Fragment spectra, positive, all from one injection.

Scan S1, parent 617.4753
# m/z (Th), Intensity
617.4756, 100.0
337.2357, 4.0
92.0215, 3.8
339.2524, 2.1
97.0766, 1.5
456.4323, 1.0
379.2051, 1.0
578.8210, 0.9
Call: Ion formula probably C36H66NaO6+. It comes off at 414 s.

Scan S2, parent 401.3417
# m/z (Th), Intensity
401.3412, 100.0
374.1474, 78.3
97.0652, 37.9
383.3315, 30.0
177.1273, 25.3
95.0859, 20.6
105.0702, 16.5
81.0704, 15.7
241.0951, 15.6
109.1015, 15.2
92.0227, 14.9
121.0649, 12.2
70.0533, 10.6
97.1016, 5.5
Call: C27H45O2+; most likely C27H44O2 as [M+H]+. No structure assigned. Class: Steroids and steroid derivatives. (p = 0.89). It comes off at 411 s.
Assigned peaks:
- m/z 81.0704 C6H9+
- m/z 95.0859 C7H11+
- m/z 97.0652 C6H9O+
- m/z 97.1016 C7H13+
- m/z 105.0702 C8H9+
- m/z 109.1015 C8H13+
- m/z 121.0649 C8H9O+
- m/z 177.1273 C12H17O+
- m/z 383.3315 C27H43O+ (H2O lost)
- m/z 401.3412 precursor
Structure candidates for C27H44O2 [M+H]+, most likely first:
- 7-alpha-hydroxy-4-cholesten-3-one, CC(C)CCCC(C)C1CCC2C3C(O)CC4=CC(=O)CCC4(C)C3CCC12C: 0.24
- CC(C)CCCC(C)C1CCC2C3CCC4=CC(=O)CC(O)C4(C)C3CCC12C: 0.05
- cholesta-5,7-dien-3beta,4beta-diol, CC(C)CCCC(C)C1CCC2C3=CC=C4C(O)C(O)CCC4(C)C3CCC21C: 0.05
- CC(C)CCCC(C)C1CCC2C3CCC4(O)C=CC(=O)CC4(C)C3CCC12C: 0.04
- not listed: 0.62

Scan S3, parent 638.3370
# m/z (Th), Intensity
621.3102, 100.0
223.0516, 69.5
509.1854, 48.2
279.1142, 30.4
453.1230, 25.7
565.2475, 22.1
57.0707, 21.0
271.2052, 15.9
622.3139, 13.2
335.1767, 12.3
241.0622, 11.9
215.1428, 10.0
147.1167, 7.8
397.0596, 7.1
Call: The ion is C33H54NO7P2+. (p = 0.90). It comes off at 416 s.
Assigned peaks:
- m/z 57.0707 C4H9+
- m/z 147.1167 C11H15+
- m/z 215.1428 C15H19O+
- m/z 223.0516 C11H12O3P+
- m/z 241.0622 C11H14O4P+
- m/z 335.1767 C12H33O6P2+
- m/z 453.1230 C21H27O7P2+ (C12H27N lost)
- m/z 509.1854 C25H35O7P2+ (C8H19N lost)

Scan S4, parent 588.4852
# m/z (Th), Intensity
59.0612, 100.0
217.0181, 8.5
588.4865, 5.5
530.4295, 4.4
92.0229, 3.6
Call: Ion formula probably C34H62N5O3+. This ion alone may not settle the call. (p = 0.71). It comes off at 410 s.
Assigned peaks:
- m/z 59.0612 C2H7N2+
- m/z 588.4865 precursor

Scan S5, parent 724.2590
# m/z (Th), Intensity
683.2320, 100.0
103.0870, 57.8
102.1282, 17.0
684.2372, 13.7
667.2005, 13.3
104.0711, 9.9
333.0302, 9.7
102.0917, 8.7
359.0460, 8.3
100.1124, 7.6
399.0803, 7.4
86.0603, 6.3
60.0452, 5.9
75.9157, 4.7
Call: Fragments with one fitting formula: 104.0711 C4H10NO2+, 103.0870 C4H11N2O+, 102.1282 C6H16N+, 102.0917 C5H12NO+, 100.1124 C6H14N+, 86.0603 C4H8NO+. It comes off at 415 s.

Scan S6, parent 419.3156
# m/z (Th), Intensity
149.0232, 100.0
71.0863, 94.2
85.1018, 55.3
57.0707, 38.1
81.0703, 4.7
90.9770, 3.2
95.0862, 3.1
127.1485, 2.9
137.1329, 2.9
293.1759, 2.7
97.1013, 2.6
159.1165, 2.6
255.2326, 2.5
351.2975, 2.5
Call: C26H43O4+; most likely C26H42O4 as [M+H]+. No structure assigned. Class: Benzene and substituted derivatives. (p = 0.97). It comes off at 411 s.
Assigned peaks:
- m/z 57.0707 C4H9+
- m/z 71.0863 C5H11+
- m/z 81.0703 C6H9+
- m/z 85.1018 C6H13+
- m/z 149.0232 C8H5O3+
Structure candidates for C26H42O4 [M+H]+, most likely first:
- Diisononyl phthalate, CC(C)CCCCCCOC(=O)c1ccccc1C(=O)OCCCCCCC(C)C: 0.30
- Bis(3,5,5-trimethylhexyl) phthalate, CC(CCOC(=O)c1ccccc1C(=O)OCCC(C)CC(C)(C)C)CC(C)(C)C: 0.05
- bis(2,4-dimethylheptyl) benzene-1,2-dicarboxylate, CCCC(C)CC(C)COC(=O)c1ccccc1C(=O)OCC(C)CC(C)CCC: 0.03
- not listed: 0.62

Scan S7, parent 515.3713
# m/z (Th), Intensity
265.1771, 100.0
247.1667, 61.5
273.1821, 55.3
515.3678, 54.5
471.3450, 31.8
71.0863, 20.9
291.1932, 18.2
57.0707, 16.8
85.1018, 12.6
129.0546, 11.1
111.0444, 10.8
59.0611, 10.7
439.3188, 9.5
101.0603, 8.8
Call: Fragments with one fitting formula: 129.0546 C6H9O3+, 111.0444 C6H7O2+, 101.0603 C5H9O2+, 85.1018 C6H13+, 71.0863 C5H11+. It comes off at 412 s.

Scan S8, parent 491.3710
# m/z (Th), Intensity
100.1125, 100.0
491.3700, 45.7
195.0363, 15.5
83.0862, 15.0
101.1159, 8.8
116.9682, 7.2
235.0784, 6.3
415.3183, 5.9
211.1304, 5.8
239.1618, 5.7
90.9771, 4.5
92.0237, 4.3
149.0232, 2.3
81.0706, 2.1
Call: Ion formula probably C28H52NaO5+. This ion alone may not settle the call. Much of the strong signal is not assigned to this ion. It comes off at 414 s.

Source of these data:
Source: Homo sapiens
MS platform: Q-Exactive MS
Study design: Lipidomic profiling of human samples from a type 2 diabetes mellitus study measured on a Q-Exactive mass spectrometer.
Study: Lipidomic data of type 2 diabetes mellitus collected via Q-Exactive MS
